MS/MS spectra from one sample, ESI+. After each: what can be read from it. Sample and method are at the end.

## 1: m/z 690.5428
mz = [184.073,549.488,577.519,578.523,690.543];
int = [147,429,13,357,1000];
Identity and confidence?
Main product ions: 549.488 C35H65O4+, 184.073 C5H15NO4P+. Likely the lipid PC O-30:1 (C38H77NO7P, [M]+). Retention 17.7 min.

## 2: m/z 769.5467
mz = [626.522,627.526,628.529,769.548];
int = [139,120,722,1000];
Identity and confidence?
Mass differences fit C2H8NO4P to 628.529. Best ion formula, uncertain: C42H78N2O8P+. This ion alone may not settle the call. Retention 17.7 min.

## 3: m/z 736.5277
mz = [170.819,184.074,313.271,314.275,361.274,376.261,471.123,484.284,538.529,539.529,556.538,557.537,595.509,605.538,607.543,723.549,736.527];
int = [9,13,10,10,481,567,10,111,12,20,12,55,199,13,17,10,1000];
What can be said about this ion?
Mass differences fit C2H8NO4P to 595.509. Main product ions: 484.284 C25H43NO6P+, 361.274 C23H37O3+. Best ion formula, uncertain: C42H75NO7P+. Retention 17.7 min.

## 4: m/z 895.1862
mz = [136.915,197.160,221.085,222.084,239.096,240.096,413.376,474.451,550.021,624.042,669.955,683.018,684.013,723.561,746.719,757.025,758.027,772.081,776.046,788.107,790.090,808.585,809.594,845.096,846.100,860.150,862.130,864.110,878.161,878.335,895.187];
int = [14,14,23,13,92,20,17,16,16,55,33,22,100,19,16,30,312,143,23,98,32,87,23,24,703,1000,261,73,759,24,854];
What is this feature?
Mass differences fit NH3 to 878.161, H2O + NH3 to 860.150. Formula: undetermined. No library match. Retention 17.8 min.

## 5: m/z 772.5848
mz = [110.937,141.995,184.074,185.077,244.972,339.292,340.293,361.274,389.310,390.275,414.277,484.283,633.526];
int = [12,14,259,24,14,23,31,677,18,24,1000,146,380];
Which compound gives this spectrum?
C43H83NO8P+; most likely C43H82NO8P as [M+H]+. No structure assigned. Retention 17.8 min.

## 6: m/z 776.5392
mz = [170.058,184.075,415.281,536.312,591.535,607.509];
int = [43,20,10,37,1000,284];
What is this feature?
Best ion formula, uncertain: C41H79NO10P+. Retention 17.8 min.

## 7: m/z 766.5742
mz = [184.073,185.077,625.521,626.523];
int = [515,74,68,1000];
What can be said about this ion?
Best ion formula, uncertain: C44H81NO7P+. Retention 17.9 min.

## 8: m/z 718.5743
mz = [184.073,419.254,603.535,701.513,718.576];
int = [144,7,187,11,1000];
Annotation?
Likely the lipid PC O-32:1 (C40H80NO7P, [M+H]+). Retention 17.9 min.

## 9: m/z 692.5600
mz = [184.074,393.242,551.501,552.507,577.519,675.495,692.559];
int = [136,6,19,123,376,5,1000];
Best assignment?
Likely the lipid PC O-30:0 (C38H78NO7P, [M+H]+). A better scan would help confirm this. Retention 17.9 min.

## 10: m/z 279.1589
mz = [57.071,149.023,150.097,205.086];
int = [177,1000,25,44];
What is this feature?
C16H23O4+; most likely C16H22O4 as [M+H]+. No structure assigned. Retention 18.0 min.
Possible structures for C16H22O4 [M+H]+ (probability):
- 0.30 Dibutyl phthalate, CCCCOC(=O)c1ccccc1C(=O)OCCCC
- 0.07 Diisobutyl phthalate, CC(C)COC(=O)c1ccccc1C(=O)OCC(C)C
- 0.63 not listed

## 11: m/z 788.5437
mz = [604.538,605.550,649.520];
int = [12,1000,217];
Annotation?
Assigned ions: 649.520 C36H74O7P+, 605.550 C39H73O4+. Best ion formula, uncertain: C42H79NO10P+. Retention 18.0 min.

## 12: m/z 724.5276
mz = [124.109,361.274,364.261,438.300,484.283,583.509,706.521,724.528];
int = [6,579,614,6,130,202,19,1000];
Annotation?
Mass differences fit C2H8NO4P to 583.509. A weak lead: PE O-36:5, C41H74NO7P, [M+H]+. Retention 18.1 min.

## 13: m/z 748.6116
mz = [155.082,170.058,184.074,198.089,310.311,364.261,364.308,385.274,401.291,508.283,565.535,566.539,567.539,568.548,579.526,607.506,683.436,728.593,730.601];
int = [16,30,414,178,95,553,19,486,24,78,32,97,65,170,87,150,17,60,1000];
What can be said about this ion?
Mass differences fit H2O to 730.601, C6H12O6 to 568.548. Ranked ion formulas (unconfirmed): C44H83N3O4P+ 0.40. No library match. Retention 18.2 min.

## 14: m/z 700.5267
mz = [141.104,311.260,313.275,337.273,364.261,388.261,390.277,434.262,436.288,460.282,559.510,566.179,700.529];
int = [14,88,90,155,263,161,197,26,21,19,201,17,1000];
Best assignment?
Mass differences fit C2H8NO4P to 559.510. C39H75NO7P+; most likely C39H74NO7P as [M+H]+. No structure assigned. A better scan would help confirm this. Retention 18.3 min.

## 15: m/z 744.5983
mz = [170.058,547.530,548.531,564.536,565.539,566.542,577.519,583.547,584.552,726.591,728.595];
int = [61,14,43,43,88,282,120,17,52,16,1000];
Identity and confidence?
Fragments: 577.519 C37H69O4+, 565.539 C40H69O+. Best ion formula, uncertain: C42H82NO9+. Much of the strong signal is not assigned to this ion. Retention 18.3 min.

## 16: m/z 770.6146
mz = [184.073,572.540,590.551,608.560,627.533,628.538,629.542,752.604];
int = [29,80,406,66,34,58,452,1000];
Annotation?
Mass differences fit H2O to 752.604, C6H12O6 to 590.551. Best ion formula, uncertain: C44H84NO9+. A better scan would help confirm this. Retention 18.3 min.

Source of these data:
Organism: Mus musculus
MS platform: Q Exactive
Study design: LC-MS/MS data from mouse whole brain lipid extracts and lipid standard mixes were acquired to support FDR-controlled metabolite annotation for imaging mass spectrometry. The runs differ mainly in collision energy and sample type (brain extract vs standard mix).
Sample: material: whole brain; extract: chloroform lipid extract, 3x diluted; genotype: wild type
Title: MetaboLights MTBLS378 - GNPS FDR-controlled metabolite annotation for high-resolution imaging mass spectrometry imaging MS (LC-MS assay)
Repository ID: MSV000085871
